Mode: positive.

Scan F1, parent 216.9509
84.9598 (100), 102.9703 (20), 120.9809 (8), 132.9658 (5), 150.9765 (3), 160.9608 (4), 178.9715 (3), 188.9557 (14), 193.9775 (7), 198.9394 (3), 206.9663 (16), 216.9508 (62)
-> Likely inorganic or metal-containing ion. (p = 0.80). Observed at 0.6 min.

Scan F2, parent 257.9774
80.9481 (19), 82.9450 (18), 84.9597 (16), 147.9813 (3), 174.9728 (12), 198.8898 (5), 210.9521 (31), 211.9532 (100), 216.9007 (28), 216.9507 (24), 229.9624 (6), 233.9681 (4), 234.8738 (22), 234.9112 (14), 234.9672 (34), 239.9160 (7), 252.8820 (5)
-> Likely inorganic or metal-containing ion. (p = 0.80). Observed at 0.6 min.

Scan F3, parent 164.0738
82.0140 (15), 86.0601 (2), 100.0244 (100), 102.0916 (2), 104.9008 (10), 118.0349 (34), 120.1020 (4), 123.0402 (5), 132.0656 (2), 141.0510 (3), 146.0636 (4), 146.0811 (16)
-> Tentative composition C6H14NO2S+. Another ion of the same compound would help confirm this. Much of the strong signal is not assigned to this ion. Observed at 0.6 min.

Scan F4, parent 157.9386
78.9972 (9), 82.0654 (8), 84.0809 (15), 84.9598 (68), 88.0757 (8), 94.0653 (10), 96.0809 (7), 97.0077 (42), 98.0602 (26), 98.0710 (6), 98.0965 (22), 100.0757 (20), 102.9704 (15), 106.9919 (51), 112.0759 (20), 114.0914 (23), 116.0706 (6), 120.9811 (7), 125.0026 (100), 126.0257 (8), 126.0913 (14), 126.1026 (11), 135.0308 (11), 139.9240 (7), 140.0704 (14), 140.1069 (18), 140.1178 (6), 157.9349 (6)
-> No annotation. Observed at 0.6 min.

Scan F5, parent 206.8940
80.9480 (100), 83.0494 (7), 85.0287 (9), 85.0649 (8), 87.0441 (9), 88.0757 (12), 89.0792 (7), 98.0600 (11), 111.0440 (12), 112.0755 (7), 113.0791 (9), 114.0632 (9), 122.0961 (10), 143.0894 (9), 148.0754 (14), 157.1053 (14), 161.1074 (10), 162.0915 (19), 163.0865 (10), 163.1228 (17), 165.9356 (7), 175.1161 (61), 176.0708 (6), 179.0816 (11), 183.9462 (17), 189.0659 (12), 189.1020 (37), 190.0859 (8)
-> No annotation. Observed at 0.7 min.

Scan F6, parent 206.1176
84.0809 (3, C5H10N+), 86.0602 (4, C4H8NO+), 88.0758 (4, C4H10NO+), 97.0285 (3, C5H5O2+), 97.0648 (4, C6H9O+), 98.0601 (8, C5H8NO+), 99.0441 (12, C5H7O2+), 100.0757 (3, C5H10NO+), 102.0549 (2, C4H8NO2+), 111.0441 (2, C6H7O2+ loss of C6H9N), 112.0756 (6, C6H10NO+ loss of C6H6O), 113.0597 (3, C6H9O2+ loss of C6H7N), 114.0550 (10, C5H8NO2+ loss of C7H8), 114.0914 (2, C6H12NO+ loss of C6H4O), 116.0706 (2, C5H10NO2+ loss of C7H6), 118.0863 (41, C5H12NO2+ loss of C7H4), 126.0551 (2, C6H8NO2+ loss of C6H8), 132.1020 (4), 142.0863 (3, C7H12NO2+ loss of C5H4), 146.0815 (2), 156.0656 (15), 156.1018 (3, C8H14NO2+ loss of C4H2), 160.1121 (2, C11H14N+ loss of CH2O2), 174.0549 (2), 174.0767 (3), 174.1125 (13), 188.1064 (3, C12H14NO+ loss of H2O), 206.1175 (100, C12H16NO2+ precursor)
-> Tentative composition C12H16NO2+. (p = 0.81). Observed at 1.1 min.

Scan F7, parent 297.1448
110.0601 (2, C6H8NO+), 124.0757 (2, C7H10NO+), 163.0753 (3, C10H11O2+), 190.0860 (3, C11H12NO2+), 208.0968 (3, C11H14NO3+ loss of C3H7NO2), 218.0815 (2, C12H12NO3+ loss of C2H9NO2), 219.0761 (2, C11H11N2O3+ loss of C3H10O2), 223.1090 (3), 233.0916 (3, C12H13N2O3+ loss of C2H8O2), 233.1279 (2, C13H17N2O2+ loss of CH2O2 + H2O), 234.0764 (3, C12H12NO4+ loss of C2H9NO), 235.1085 (5, C12H15N2O3+ loss of C2H6O2), 237.0876 (3, C11H13N2O4+ loss of C3H8O), 237.1233 (2, C12H17N2O3+ loss of C2H4O2), 251.1028 (8, C12H15N2O4+ loss of C2H6O), 251.1388 (4, C13H19N2O3+ loss of CH2O2), 252.0847 (3), 253.1174 (2), 261.0892 (4), 261.1236 (7, C14H17N2O3+ loss of 2 H2O), 262.0713 (2), 262.1080 (3, C14H16NO4+ loss of H2O + NH3), 265.0818 (6), 279.0977 (20), 279.1339 (17, C14H19N2O4+ loss of H2O), 280.0819 (4), 280.1203 (3), 297.1456 (100, C14H21N2O5+ precursor)
-> The ion is C14H21N2O5+. Another ion of the same compound would help confirm this. (p = 0.93). Observed at 1.6 min.

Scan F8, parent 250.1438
84.0444 (1, C4H6NO+), 98.0600 (1, C5H8NO+), 110.0601 (1, C6H8NO+), 111.0440 (1, C6H7O2+), 126.0549 (1, C6H8NO2+), 135.0917 (1), 152.0563 (1), 162.0912 (2, C10H12NO+ loss of C4H8O2), 176.1067 (3, C11H14NO+ loss of C3H6O2), 186.0918 (1, C12H12NO+ loss of C2H8O2), 188.1061 (1), 190.0855 (2, C11H12NO2+ loss of C3H8O), 190.1225 (2, C12H16NO+ loss of C2H4O2), 200.0913 (1), 204.1020 (4, C12H14NO2+ loss of C2H6O), 204.1363 (1), 206.1166 (2), 214.0867 (1), 218.0817 (1), 218.0987 (1), 222.1127 (1, C12H16NO3+ loss of C2H4), 232.0094 (1), 232.0969 (7), 232.1152 (3), 232.1339 (5, C14H18NO2+ loss of H2O), 232.1522 (1), 233.0905 (1), 250.1440 (100, C14H20NO3+ precursor)
-> The ion is C14H20NO3+. A better scan would help confirm this. (p = 0.98). Observed at 2.3 min.

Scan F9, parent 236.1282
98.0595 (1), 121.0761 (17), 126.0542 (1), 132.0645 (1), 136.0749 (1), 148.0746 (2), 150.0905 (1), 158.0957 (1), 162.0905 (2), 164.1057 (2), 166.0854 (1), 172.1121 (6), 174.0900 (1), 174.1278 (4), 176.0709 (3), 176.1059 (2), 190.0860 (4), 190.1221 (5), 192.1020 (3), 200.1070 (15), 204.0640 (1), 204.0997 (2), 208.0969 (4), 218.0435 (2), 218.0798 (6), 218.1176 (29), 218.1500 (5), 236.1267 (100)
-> Mass differences fit H2O to 218.1176, 2 H2O to 200.1070, CH2O2 to 190.1221, CH2O2 + H2O to 172.1121. By mass alone: 174.1278 C12H16N+, 172.1121 C12H14N+. Observed at 2.5 min.

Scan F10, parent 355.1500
173.0963 (15, C12H13O+), 175.0756 (16, C11H11O2+), 189.0903 (13, C12H13O2+), 201.0902 (12, C13H13O2+), 203.0696 (13, C12H11O3+), 203.1057 (14), 217.0862 (16, C13H13O3+), 231.1002 (14), 245.0789 (12), 273.0798 (12), 273.1134 (17), 277.1183 (12, C14H17N2O4+ loss of C2H6O3), 291.0872 (19, C15H15O6+ loss of CH8N2O), 291.1270 (17), 292.1184 (15, C15H18NO5+ loss of CH5NO2), 295.1277 (13), 301.1081 (12), 305.1133 (18, C15H17N2O5+ loss of CH6O2), 309.0966 (18, C15H17O7+ loss of CH6N2), 309.1428 (15), 319.1233 (25), 320.1138 (19, C16H18NO6+ loss of H2O + NH3), 323.1239 (27, C15H19N2O6+ loss of CH4O), 337.0957 (23), 337.1374 (52), 337.1779 (11), 338.1257 (29), 355.1501 (100, C16H23N2O7+ precursor)
-> The ion is C16H23N2O7+. Another ion of the same compound would help confirm this. (p = 0.97). Observed at 3.0 min.

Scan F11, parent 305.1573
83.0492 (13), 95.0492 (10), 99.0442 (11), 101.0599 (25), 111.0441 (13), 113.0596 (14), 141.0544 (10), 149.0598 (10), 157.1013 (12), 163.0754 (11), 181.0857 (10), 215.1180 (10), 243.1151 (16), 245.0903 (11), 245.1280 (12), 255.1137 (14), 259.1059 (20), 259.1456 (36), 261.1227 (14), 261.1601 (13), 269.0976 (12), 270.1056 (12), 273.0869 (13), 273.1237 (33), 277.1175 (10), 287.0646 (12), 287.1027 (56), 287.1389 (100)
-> By mass alone: 157.1013 C12H13+, 141.0544 C7H9O3+, 113.0596 C6H9O2+, 111.0441 C6H7O2+, 101.0599 C5H9O2+, 99.0442 C5H7O2+, 95.0492 C6H7O+, 83.0492 C5H7O+. Observed at 3.0 min.

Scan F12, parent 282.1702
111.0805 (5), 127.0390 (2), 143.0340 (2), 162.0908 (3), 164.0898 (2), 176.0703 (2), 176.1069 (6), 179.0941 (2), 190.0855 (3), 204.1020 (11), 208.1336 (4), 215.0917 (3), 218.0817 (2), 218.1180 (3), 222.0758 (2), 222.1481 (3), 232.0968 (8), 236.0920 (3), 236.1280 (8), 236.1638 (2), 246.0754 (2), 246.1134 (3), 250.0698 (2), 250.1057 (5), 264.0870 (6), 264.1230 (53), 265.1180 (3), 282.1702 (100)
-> Tentative composition C15H24NO4+. Observed at 3.1 min.

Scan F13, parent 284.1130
98.0965 (26, C6H12N+), 107.0858 (11, C8H11+), 124.0762 (8, C7H10NO+), 138.0915 (9, C8H12NO+), 176.1063 (8, C11H14NO+), 178.0850 (10), 192.0656 (8, C10H10NO3+ loss of C3H8O3), 192.1019 (22, C11H14NO2+ loss of C2H4O4), 206.0810 (18, C11H12NO3+ loss of C2H6O3), 206.1161 (9), 210.1480 (10), 220.0610 (9, C11H10NO4+ loss of C2H8O2), 220.0963 (17, C12H14NO3+ loss of CH2O2 + H2O), 221.0800 (8), 224.0910 (16, C11H14NO4+ loss of C2H4O2), 224.1643 (11), 234.0758 (9, C12H12NO4+ loss of CH6O2), 238.1072 (32, C12H16NO4+ loss of CH2O2), 248.0553 (11), 248.0905 (12), 252.0856 (22), 252.1252 (10), 266.0663 (13), 266.1024 (100, C13H16NO5+ loss of H2O), 266.1393 (17), 266.1767 (15), 267.1332 (16), 284.1130 (60, C13H18NO6+ precursor)
-> Ion C13H18NO6+, likely [M+H]+ of C13H17NO6; structure open. A better scan would help confirm this. (p = 0.89). Observed at 3.2 min.

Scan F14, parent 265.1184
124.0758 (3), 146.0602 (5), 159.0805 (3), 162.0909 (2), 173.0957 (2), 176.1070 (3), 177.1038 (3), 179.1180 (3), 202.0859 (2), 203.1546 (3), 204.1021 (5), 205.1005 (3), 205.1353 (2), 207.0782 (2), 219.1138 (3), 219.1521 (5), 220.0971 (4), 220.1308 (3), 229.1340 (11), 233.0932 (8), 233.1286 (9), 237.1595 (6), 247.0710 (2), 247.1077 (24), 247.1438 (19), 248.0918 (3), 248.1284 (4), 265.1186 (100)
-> The ion is C13H17N2O4+. Observed at 3.3 min.

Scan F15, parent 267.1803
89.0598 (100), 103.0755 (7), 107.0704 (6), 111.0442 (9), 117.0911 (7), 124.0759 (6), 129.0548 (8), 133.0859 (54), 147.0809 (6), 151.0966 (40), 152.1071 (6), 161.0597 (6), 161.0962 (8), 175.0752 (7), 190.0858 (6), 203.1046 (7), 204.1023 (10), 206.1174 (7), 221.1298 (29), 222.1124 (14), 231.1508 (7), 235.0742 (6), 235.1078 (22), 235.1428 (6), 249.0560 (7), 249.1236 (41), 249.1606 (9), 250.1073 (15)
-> By mass alone: 152.1071 C9H14NO+, 151.0966 C6H15O4+, 133.0859 C6H13O3+, 124.0759 C7H10NO+, 117.0911 C6H13O2+, 107.0704 C4H11O3+, 103.0755 C5H11O2+, 89.0598 C4H9O2+. Commonly read as 133.0859 (polyethylene glycol unit), 89.0598 (polyethylene glycol unit), though other structures fit. Observed at 3.6 min.

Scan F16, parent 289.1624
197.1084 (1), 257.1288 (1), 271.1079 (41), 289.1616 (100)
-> The ion is C12H26NaO6+. Another ion of the same compound would help confirm this. Observed at 3.7 min.

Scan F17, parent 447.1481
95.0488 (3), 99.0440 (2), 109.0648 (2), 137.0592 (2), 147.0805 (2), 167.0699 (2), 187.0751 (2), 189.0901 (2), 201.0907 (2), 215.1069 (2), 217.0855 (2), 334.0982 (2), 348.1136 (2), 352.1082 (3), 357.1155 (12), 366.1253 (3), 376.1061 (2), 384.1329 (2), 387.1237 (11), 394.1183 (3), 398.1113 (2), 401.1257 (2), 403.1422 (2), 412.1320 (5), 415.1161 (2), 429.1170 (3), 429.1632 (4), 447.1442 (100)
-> By mass alone: 109.0648 C7H9O+, 99.0440 C5H7O2+, 95.0488 C6H7O+. Observed at 3.7 min.

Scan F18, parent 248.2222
88.0758 (11, C4H10NO+), 106.0863 (100, C4H12NO2+), 248.2219 (13, C13H30NO3+ precursor)
-> Ion C13H30NO3+, likely [M+H]+ of C13H29NO3; structure open. (p = 0.75). Observed at 3.7 min.

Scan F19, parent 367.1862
98.0965 (7, C6H12N+), 145.1009 (2, C11H13+), 157.1013 (3, C12H13+), 164.0706 (5, C9H10NO2+), 173.0962 (3, C12H13O+), 201.0900 (3), 215.1061 (4, C14H15O2+), 221.1298 (3), 225.0914 (2, C15H13O2+), 233.1292 (16, C13H17N2O2+), 239.1756 (8, C13H23N2O2+), 241.1227 (3, C16H17O2+), 243.1014 (4, C15H15O3+), 257.1174 (4, C16H17O3+), 261.1153 (2), 285.1122 (4, C17H17O4+ loss of CH10N2O2), 289.1141 (3), 303.1250 (6), 307.1269 (4), 317.1123 (5), 321.1381 (4), 331.1198 (5), 335.1236 (10), 335.1606 (3, C17H23N2O5+ loss of CH4O), 349.1357 (11), 349.1762 (5, C18H25N2O5+ loss of H2O), 350.1225 (3), 367.1871 (100, C18H27N2O6+ precursor)
-> Tentative composition C18H27N2O6+. (p = 0.68). Observed at 3.9 min.

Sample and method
Source given for the study: environmental samples
MS platform: Q Exactive
Study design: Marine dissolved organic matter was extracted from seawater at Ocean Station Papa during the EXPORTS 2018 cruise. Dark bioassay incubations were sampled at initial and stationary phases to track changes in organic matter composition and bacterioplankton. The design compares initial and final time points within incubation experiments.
Preparation in this study: Seawater filtered (0.2 um Sterivex), acidified to pH 2, extracted on PPL cartridges, eluted with methanol; analysed by UHPLC-Q Exactive orbitrap LC-MS/MS.
Material: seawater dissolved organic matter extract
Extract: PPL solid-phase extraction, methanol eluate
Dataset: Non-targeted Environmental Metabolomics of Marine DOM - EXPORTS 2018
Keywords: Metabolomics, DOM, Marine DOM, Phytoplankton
